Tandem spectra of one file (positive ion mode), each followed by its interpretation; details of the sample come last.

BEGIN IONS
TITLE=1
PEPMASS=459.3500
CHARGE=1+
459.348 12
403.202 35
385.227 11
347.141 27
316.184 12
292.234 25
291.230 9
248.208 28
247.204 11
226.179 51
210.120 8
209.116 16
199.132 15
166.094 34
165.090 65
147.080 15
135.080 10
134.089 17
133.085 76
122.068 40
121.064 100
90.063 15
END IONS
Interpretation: Small ions: 135.080 C9H11O+, 133.085 C6H13O3+, 121.064 C8H9O+. Possible markers: 133.085 (polyethylene glycol unit). Formula: undetermined. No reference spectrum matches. RT = 16.7 min

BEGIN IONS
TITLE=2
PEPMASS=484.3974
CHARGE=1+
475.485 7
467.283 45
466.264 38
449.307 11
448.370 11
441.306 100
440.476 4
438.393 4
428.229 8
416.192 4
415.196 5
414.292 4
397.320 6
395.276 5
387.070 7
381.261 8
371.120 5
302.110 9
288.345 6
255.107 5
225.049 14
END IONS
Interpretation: Ion formula probably C28H54NO5+. A better scan would help confirm this. Some main peaks are unassigned, so the spectrum may be mixed. RT = 16.5 min

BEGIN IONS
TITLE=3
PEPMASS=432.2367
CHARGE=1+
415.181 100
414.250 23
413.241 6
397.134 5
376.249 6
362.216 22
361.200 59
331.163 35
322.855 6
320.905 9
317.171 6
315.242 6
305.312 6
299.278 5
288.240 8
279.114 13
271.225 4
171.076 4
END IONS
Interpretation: Ion formula probably C24H34NO6+. A better scan would help confirm this. Some main peaks are unassigned, so the spectrum may be mixed. RT = 16.7 min

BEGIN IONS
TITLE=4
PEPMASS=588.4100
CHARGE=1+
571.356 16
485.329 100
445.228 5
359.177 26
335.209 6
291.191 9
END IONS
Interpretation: Ion formula probably C31H58NO9+. A better scan would help confirm this. RT = 16.3 min

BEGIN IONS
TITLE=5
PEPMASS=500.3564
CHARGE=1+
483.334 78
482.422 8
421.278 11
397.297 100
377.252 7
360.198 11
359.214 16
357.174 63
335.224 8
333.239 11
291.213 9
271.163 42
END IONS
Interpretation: Ion formula probably C27H50NO7+. A better scan would help confirm this. RT = 17.2 min

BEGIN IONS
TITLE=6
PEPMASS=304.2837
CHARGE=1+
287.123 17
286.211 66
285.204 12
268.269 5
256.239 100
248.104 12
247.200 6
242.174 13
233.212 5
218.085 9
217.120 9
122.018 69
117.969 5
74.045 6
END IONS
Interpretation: Ion formula probably C17H38NO3+. RT = 16.9 min

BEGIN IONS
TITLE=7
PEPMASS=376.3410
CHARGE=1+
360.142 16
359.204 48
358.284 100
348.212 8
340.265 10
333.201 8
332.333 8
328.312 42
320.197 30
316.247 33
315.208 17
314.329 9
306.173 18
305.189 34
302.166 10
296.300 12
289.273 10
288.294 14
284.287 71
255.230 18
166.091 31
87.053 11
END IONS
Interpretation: Ion formula probably C21H46NO4+. A better scan would help confirm this. RT = 16.6 min

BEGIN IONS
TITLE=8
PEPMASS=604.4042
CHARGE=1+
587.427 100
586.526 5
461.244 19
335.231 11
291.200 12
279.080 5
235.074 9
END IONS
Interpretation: Ion formula probably C31H58NO10+. A better scan would help confirm this. Some main peaks are unassigned, so the spectrum may be mixed. RT = 17.0 min

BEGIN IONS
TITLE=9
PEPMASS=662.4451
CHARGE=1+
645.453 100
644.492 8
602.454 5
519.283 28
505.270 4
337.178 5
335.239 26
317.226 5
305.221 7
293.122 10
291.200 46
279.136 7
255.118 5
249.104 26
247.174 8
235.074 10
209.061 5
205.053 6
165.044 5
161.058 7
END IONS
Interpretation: The ion is C34H64NO11+. A better scan would help confirm this. Some main peaks are unassigned, so the spectrum may be mixed. RT = 16.9 min

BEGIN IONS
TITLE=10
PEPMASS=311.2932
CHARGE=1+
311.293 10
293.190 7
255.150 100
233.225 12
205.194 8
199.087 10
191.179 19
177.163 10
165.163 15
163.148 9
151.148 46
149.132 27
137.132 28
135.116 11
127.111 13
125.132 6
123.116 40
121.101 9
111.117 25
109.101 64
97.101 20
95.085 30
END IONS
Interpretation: Likely formula C20H38O2 ([M+H]+, ion C20H39O2+). RT = 17.1 min.
Annotated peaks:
m/z 95.085 C7H11+
m/z 97.101 C7H13+
m/z 109.101 C8H13+
m/z 111.117 C8H15+
m/z 121.101 C9H13+
m/z 123.116 C9H15+
m/z 125.132 C9H17+
m/z 127.111 C8H15O+
m/z 135.116 C10H15+
m/z 137.132 C10H17+
m/z 149.132 C11H17+
m/z 151.148 C11H19+
m/z 163.148 C12H19+
m/z 165.163 C12H21+
m/z 233.225 C17H29+ loss of C3H10O2
m/z 311.293 C20H39O2+ (precursor)

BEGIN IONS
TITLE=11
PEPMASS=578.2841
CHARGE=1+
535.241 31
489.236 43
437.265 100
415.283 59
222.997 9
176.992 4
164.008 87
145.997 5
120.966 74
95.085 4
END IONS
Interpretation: Ion formula probably C28H46NNaO8P+. RT = 16.7 min.
Annotated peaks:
m/z 95.085 C7H11+
m/z 145.997 C2H6NNaO3P+
m/z 164.008 C2H8NNaO4P+
m/z 176.992 C3H7NaO5P+
m/z 222.997 C4H9NaO7P+
m/z 415.283 C26H39O4+
m/z 489.236 C25H39NaO6P+ loss of C3H7NO2
m/z 535.241 C26H41NaO8P+ loss of C2H5N

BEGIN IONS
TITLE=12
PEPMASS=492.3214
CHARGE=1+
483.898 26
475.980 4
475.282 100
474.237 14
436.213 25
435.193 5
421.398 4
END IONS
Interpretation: Ion formula probably C28H47NO4P+. This ion alone may not settle the call. RT = 16.4 min

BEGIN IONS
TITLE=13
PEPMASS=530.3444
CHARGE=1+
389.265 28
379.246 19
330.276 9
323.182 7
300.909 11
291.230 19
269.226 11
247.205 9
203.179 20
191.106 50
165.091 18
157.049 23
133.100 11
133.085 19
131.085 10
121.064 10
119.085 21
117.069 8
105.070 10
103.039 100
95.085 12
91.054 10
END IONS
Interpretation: Ranked ion formulas (unconfirmed): C31H48NO6+ 0.72. If C31H48NO6+: fragments: 379.246 C22H35O5+, 291.230 C19H31O2+, 269.226 C20H29+, 247.205 C17H27O+, 203.179 C15H23+, 191.106 C12H15O2+, 165.091 C10H13O2+, 157.049 C7H9O4+, 133.100 C10H13+, 131.085 C10H11+, 121.064 C8H9O+, 119.085 C9H11+, 117.069 C9H9+, 105.070 C8H9+, 103.039 C4H7O3+, 95.085 C7H11+, 91.054 C7H7+. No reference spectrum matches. RT = 17.1 min

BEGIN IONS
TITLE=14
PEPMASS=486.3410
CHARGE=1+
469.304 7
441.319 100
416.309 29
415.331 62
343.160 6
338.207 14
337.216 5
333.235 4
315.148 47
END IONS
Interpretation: Ion formula probably C26H48NO7+. A better scan would help confirm this. RT = 16.9 min

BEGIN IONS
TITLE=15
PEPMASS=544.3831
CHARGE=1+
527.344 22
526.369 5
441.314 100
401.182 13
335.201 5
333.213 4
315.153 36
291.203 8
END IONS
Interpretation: Ion formula probably C29H54NO8+. A better scan would help confirm this. Some main peaks are unassigned, so the spectrum may be mixed. RT = 16.7 min

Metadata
Source: Homo sapiens
Mass spectrometer: LTQ Orbitrap Velos
Study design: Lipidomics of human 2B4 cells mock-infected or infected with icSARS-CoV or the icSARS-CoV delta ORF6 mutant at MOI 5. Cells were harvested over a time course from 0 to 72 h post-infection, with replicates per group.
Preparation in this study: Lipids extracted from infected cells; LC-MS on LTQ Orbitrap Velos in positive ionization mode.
Run details: dose: MOI 5; method: lipidomics, positive ionization, LTQ Orbitrap Velos; treatment: mock infection; strain: 2B4; material: cells; time: 12 h post-infection
Study: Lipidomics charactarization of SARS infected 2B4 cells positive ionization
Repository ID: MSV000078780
